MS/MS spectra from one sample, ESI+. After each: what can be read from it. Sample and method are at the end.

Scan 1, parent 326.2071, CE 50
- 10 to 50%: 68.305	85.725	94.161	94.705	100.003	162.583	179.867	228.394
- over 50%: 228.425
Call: Composition C16H28N3O4+; not identified further. A better scan would help confirm this. Some main peaks are unassigned, so the spectrum may be mixed. RT = 4.7 min

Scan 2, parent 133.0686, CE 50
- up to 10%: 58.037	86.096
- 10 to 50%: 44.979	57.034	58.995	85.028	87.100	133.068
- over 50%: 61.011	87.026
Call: Composition C5H10NO3+; not identified further. The selected precursor is its M+1 isotope peak. The spectrum may be mixed. RT = 5.3 min

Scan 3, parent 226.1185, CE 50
- 10 to 50%: 84.080 [C5H10N+]
- over 50%: 70.065 [C4H8N+]	125.071 [C6H9N2O+]	209.128
Call: Composition C10H16N3O3+; not identified further. Another ion of the same compound would help confirm this. (p = 0.98) The spectrum may be mixed. RT = 6.5 min

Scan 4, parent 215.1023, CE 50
- over 50%: 70.065 [C4H8N+]
Call: Likely formula C9H14N2O4 ([M+H]+, ion C9H15N2O4+). Likely class: Carboxylic acids and derivatives. (p = 0.88) The spectrum may be mixed. RT = 6.9 min

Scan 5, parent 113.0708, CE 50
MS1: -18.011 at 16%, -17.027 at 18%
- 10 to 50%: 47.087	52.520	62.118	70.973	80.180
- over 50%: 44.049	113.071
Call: Composition C5H9N2O+; not identified further. A better scan would help confirm this. RT = 5.6 min

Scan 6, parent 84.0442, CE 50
- 10 to 50%: 42.295
- over 50%: 56.049 [C3H6N+ (loss of CO)]	84.044 [precursor]
Call: Composition C4H6NO+; not identified further. A better scan would help confirm this. (p = 0.98) The spectrum may be mixed. RT = 6.3 min

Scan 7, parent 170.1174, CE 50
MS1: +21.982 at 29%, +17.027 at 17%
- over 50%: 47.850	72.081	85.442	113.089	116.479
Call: Composition C9H16NO2+; not identified further. Another ion of the same compound would help confirm this. Some main peaks are unassigned, so the spectrum may be mixed. RT = 6.2 min

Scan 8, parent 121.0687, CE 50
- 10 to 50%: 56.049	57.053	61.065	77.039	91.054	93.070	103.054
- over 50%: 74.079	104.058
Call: Composition C4H10NO3+; not identified further. The selected precursor is its M+1 isotope peak. The spectrum may be mixed. RT = 5.5 min

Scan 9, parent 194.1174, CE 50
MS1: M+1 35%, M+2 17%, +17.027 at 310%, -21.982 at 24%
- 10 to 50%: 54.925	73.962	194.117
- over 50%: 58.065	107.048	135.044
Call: Precursor loses C3H9N to 135.044. Low-mass fragments fit 58.065 C3H8N+. RT = 6.1 min

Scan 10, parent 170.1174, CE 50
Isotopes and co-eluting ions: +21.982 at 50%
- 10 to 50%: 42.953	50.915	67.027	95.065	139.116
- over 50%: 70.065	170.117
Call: Ion formula probably C9H16NO2+. Some main peaks are unassigned, so the spectrum may be mixed. RT = 5.9 min

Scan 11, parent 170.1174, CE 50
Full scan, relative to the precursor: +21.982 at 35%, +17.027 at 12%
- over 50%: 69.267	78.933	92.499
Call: Ion formula probably C9H16NO2+. A better scan would help confirm this. Some main peaks are unassigned, so the spectrum may be mixed. RT = 6.1 min

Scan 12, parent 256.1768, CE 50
- 10 to 50%: 98.060 [C5H8NO+]	169.134 [C9H17N2O+ (loss of C2H5N3O)]	228.171
- over 50%: 72.081 [C4H10N+]	84.081 [C5H10N+]	99.092 [C5H11N2+]	112.076 [C6H10NO+]	127.087 [C6H11N2O+]	197.129 [C10H17N2O2+ (loss of CH5N3)]	211.144
Call: Likely formula C11H21N5O2 ([M+H]+, ion C11H22N5O2+). Likely class: Carboxylic acids and derivatives. A better scan would help confirm this. (p = 0.92) The spectrum may be mixed. RT = 5.0 min.
Ranked candidates for C11H21N5O2 [M+H]+: 0.18 CC(C)C1NC(=O)C(CCCNC(=N)N)NC1=O (in silico); 0.82 something else

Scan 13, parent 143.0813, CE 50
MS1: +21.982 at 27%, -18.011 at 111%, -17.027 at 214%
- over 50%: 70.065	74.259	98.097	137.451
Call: Composition C6H11N2O2+; not identified further. Some main peaks are unassigned, so the spectrum may be mixed. RT = 5.9 min

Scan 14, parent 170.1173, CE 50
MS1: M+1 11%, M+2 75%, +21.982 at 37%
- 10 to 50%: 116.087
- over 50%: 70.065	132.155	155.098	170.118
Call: Composition C9H16NO2+; not identified further. RT = 5.3 min

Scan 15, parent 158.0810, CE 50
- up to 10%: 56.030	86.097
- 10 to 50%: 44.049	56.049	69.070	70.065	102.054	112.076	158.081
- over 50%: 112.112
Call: Likely formula C7H11NO3 ([M+H]+, ion C7H12NO3+). The spectrum may be mixed. RT = 5.5 min

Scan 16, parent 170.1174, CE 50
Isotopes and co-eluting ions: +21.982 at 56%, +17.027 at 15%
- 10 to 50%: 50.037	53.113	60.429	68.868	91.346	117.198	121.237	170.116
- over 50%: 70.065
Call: Composition C9H16NO2+; not identified further. A better scan would help confirm this. Some main peaks are unassigned, so the spectrum may be mixed. RT = 4.8 min

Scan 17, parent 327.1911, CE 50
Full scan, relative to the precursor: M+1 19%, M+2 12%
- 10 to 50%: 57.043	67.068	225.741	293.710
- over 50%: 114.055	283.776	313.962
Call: Ion formula probably C16H27N2O5+. A better scan would help confirm this. Some main peaks are unassigned, so the spectrum may be mixed. RT = 6.2 min

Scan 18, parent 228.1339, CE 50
- 10 to 50%: 72.081 [C4H10N+]	112.076 [C6H10NO+]	145.104	183.113 [C9H15N2O2+ (loss of CH3NO)]	183.149	192.209
- over 50%: 84.081 [C5H10N+]	99.056 [C4H7N2O+]	127.087 [C6H11N2O+]	211.145
Call: Composition C10H18N3O3+; not identified further. Another ion of the same compound would help confirm this. (p = 0.97) The spectrum may be mixed. RT = 5.4 min

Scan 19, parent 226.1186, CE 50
- 10 to 50%: 84.081 [C5H10N+]	94.041 [C6H6O+•]	125.060 [C7H9O2+]	154.072
- over 50%: 70.065 [C4H8N+]	125.071 [C6H9N2O+]	209.129
Call: Composition C10H16N3O3+; not identified further. Another ion of the same compound would help confirm this. (p = 0.97) The spectrum may be mixed. RT = 5.6 min

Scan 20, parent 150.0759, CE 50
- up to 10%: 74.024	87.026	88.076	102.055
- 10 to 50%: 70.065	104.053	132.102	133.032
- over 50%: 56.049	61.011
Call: Likely formula C5H11NO4 ([M+H]+, ion C5H12NO4+). Some main peaks are unassigned, so the spectrum may be mixed. The spectrum may be mixed. RT = 6.1 min

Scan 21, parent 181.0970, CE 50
- 10 to 50%: 45.066	52.924	125.070 [C6H9N2O+ (loss of C3H4O)]	130.930	153.139
- over 50%: 70.065 [C4H8N+]	181.097 [precursor]
Call: Composition C9H13N2O2+; not identified further. A better scan would help confirm this. (p = 0.98) The spectrum may be mixed. RT = 5.2 min

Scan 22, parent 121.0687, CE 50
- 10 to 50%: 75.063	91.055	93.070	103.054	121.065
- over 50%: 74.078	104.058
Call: Composition C4H10NO3+; not identified further. The selected precursor is its M+1 isotope peak. The spectrum may be mixed. RT = 4.6 min

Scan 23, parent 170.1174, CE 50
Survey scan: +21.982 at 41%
- over 50%: 70.065 [C4H8N+]	72.081 [C4H10N+ (loss of C5H6O2)]	99.044 [C5H7O2+ (loss of C4H9N)]	151.176
Call: Likely formula C9H15NO2 ([M+H]+, ion C9H16NO2+). (p = 0.77). RT = 4.6 min

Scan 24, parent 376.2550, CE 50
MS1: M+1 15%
- 10 to 50%: 59.038	59.865	228.401	228.428	277.564
- over 50%: 84.081 [C5H10N+]	129.102 [C6H13N2O+]
Call: Ion formula probably C16H34N5O5+. (p = 0.62). RT = 6.2 min.
Ranked candidates for C16H33N5O5 [M+H]+: 0.27 Lys-Lys-Thr, CC(O)C(NC(=O)C(CCCCN)NC(=O)C(N)CCCCN)C(=O)O; 0.08 threonyllysyllysine, CC(O)C(N)C(=O)NC(CCCCN)C(=O)NC(CCCCN)C(=O)O; 0.06 lysylthreonyllysine, CC(O)C(NC(=O)C(N)CCCCN)C(=O)NC(CCCCN)C(=O)O; 0.59 something else

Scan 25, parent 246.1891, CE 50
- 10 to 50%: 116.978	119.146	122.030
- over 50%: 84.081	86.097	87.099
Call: Composition C12H25N2O3+; not identified further. The selected precursor is its M+1 isotope peak. The spectrum may be mixed. RT = 4.7 min

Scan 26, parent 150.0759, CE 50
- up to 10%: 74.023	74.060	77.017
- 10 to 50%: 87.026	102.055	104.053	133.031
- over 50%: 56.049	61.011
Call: Likely formula C5H11NO4 ([M+H]+, ion C5H12NO4+). Some main peaks are unassigned, so the spectrum may be mixed. The spectrum may be mixed. RT = 6.8 min

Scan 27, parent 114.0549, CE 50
- 10 to 50%: 114.056 [precursor]
- over 50%: 44.049 [C2H6N+ (loss of C3H2O2)]	68.049 [C4H6N+ (loss of CH2O2)]
Call: Likely formula C5H7NO2 ([M+H]+, ion C5H8NO2+). Likely class: Carboxylic acids and derivatives. (p = 0.85) The spectrum may be mixed. RT = 5.4 min.
Ranked candidates for C5H7NO2 [M+H]+: 0.11 1-Pyrroline-5-carboxylic acid, O=C(O)C1CCC=N1; 0.05 Propargylglycine, C#CCC(N)C(=O)O; 0.05 Acetic acid, 2-(prop-2-ynylamino)-, C#CCNCC(=O)O; 0.79 something else

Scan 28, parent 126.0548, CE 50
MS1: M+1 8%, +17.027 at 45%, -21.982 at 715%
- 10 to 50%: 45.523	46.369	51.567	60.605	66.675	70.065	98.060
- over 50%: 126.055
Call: Composition C6H8NO2+; not identified further. RT = 5.1 min

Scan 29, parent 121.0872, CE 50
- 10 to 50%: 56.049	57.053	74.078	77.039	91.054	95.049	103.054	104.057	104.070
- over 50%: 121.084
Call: Low-mass fragments fit 91.054 C7H7+, 77.039 C6H5+, 56.049 C3H6N+. Often a marker: 91.054 (benzyl or tropylium); isomers are possible. The spectrum may be mixed. RT = 5.7 min

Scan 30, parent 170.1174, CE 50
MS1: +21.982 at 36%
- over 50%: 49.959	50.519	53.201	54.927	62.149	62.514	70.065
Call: Likely formula C9H15NO2 ([M+H]+, ion C9H16NO2+). Some main peaks are unassigned, so the spectrum may be mixed. RT = 6.8 min

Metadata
Instrument: Thermo Orbitrap Exploris 240
Sample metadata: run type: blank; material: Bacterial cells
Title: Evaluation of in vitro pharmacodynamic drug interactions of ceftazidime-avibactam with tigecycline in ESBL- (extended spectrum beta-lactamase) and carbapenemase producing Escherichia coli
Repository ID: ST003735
